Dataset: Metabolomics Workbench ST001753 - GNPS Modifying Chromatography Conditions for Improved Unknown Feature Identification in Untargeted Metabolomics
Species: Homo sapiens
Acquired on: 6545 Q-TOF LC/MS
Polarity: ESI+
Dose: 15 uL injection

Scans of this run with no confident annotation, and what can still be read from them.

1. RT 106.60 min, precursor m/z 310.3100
44.0143; 31% | 55.0542; 78% "C4H7+" | 57.0700; 90% "C4H9+" | 69.0701; 50% "C5H9+" | 71.0875; 100% | 72.0450; 30% "C3H6NO+" |
81.0703; 26% "C6H9+" | 83.0848; 84% "C6H11+" | 86.0593; 65% "C4H8NO+" | 97.0644; 33% "C6H9O+" | 97.1008; 72% "C7H13+" | 100.0755; 49% "C5H10NO+" |
114.0898; 50% | 121.1001; 35% "C9H13+ (C11H27NO lost)" | 125.0950; 59% "C8H13O+ (C12H27N lost)" | 135.1174; 39% "C10H15+ (C10H25NO lost)" | 167.1415; 47% | 268.2971; 25%
Best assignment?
Ion formula C20H40NO+; adduct and structure open. (p = 0.96)

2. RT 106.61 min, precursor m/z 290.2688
44.0498; 3% "C2H6N+" | 55.0543; 6% "C4H7+" | 56.0497; 16% "C3H6N+" | 57.0698; 9% "C4H9+" | 58.0652; 15% "C3H8N+" | 74.0598; 15% "C3H8NO+" |
88.0736; 4% | 109.0666; 4% | 118.0847; 9% | 122.0806; 15% "C4H12NO3+ (C12H24 lost)" | 128.1072; 5% "C7H14NO+ (C9H22O2 lost)" | 169.0970; 5% |
197.1369; 3% | 206.1382; 4% | 219.1765; 5% | 228.2271; 7% | 242.2460; 60% | 290.2681; 100% "C16H36NO3+ (precursor)"
What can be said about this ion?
Ion formula C16H36NO3+; adduct and structure open. Likely class: Organonitrogen compounds. This scan alone may not settle the call. (p = 0.98)

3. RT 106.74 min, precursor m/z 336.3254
43.0541; 19% "C3H7+" | 55.0539; 56% "C4H7+" | 67.0538; 30% "C5H7+" | 69.0689; 27% "C5H9+" | 71.0855; 38% "C5H11+" | 81.0699; 100% "C6H9+" |
83.0872; 40% | 95.0845; 37% "C7H11+" | 97.0633; 19% | 100.0758; 43% "C5H10NO+" | 109.1009; 53% "C8H13+" | 114.0912; 17% "C6H12NO+" |
135.1166; 33% "C10H15+" | 137.1307; 38% | 140.1414; 21% | 149.1296; 24% | 151.1464; 58% | 167.1407; 21%
What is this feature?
Tentative composition C22H42NO+. (p = 0.83)

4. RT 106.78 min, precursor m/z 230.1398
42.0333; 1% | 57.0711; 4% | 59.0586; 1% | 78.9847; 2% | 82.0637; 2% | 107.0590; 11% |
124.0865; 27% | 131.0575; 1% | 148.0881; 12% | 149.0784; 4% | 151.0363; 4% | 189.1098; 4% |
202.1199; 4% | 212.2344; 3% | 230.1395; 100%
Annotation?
Ion formula C12H16N5+; adduct and structure open. This scan alone may not settle the call.

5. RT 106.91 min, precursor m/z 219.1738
41.0388; 26% "C3H5+ (C12H18O lost)" | 43.0542; 14% "C3H7+ (C12H16O lost)" | 57.0702; 100% "C4H9+ (C11H14O lost)" | 58.9955; 10% | 70.0247; 4% | 97.0994; 4% |
107.0834; 8% | 119.0874; 19% | 135.0788; 9% | 159.1182; 4% | 161.1279; 17% | 163.1084; 3% |
173.0943; 5% | 186.1385; 4% | 203.1405; 9% | 219.1755; 37% "C15H23O+ (precursor)"
Best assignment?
Ion formula C15H23O+; adduct and structure open. This scan alone may not settle the call. (p = 0.98).
Chance of each structure for C15H22O [M+H]+: C=C1C=C(C(C)(C)C)C(=O)C(C(C)(C)C)=C1, p=16%; 3,5-Di-tert-butylbenzaldehyde, CC(C)(C)c1cc(C=O)cc(C(C)(C)C)c1, p=4%; none of these, p=80%

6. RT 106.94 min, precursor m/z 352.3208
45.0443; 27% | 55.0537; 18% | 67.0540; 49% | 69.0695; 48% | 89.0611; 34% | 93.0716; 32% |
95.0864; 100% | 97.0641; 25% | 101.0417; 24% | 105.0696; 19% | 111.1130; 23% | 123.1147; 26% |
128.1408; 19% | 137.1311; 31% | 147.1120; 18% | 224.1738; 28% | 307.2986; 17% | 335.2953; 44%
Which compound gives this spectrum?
Ion formula C22H42NO2+; adduct and structure open.

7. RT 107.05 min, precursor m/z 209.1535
43.0186; 40% "C2H3O+ (C11H18O lost)" | 67.0527; 55% | 73.0641; 38% "C4H9O+ (C9H12O lost)" | 79.0533; 55% "C6H7+ (C7H14O2 lost)" | 81.0705; 57% "C6H9+ (C7H12O2 lost)" | 82.0741; 15% |
83.0856; 87% "C6H11+ (C7H10O2 lost)" | 91.0534; 30% "C7H7+ (C6H14O2 lost)" | 93.0706; 21% "C7H9+ (C6H12O2 lost)" | 95.0879; 100% | 97.0749; 15% | 121.1000; 32% |
131.0832; 21% | 133.1018; 12% "C10H13+ (C3H8O2 lost)" | 142.0441; 12% | 191.1263; 20%
Identity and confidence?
Ion formula C13H21O2+; adduct and structure open. (p = 0.95).
Chance of each structure for C13H20O2 [M+H]+: Isobornyl acrylate, C=CC(=O)OC1CC2CCC1(C)C2(C)C, p=13%; 1-(3,3-dimethyl-2-bicyclo[2.2.1]hept-5-enyl)ethyl acetate, CC(=O)OC(C)C1C2C=CC(C2)C1(C)C, p=7%; none of these, p=80%

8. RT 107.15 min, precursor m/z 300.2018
45.0338; 67% "C2H5O+" | 89.0600; 100% "C4H9O2+ (*CCOCCO)" | 95.0820; 5% | 107.0588; 6% | 133.0851; 20% "C6H13O3+ (*CCOCCOCCO)" | 151.0950; 7% |
165.9757; 13% | 210.1870; 5% | 255.2135; 14% | 258.2815; 5% | 282.2802; 6% | 283.1715; 4%
What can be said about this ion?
[M+NH4]+ of C12H26O7, probably Hexaethylene glycol, OCCOCCOCCOCCOCCOCCO. (p = 0.88).
Chance of each structure for C12H26O7 [M+NH4]+: Hexaethylene glycol, OCCOCCOCCOCCOCCOCCO, p=88%; none of these, p=12%
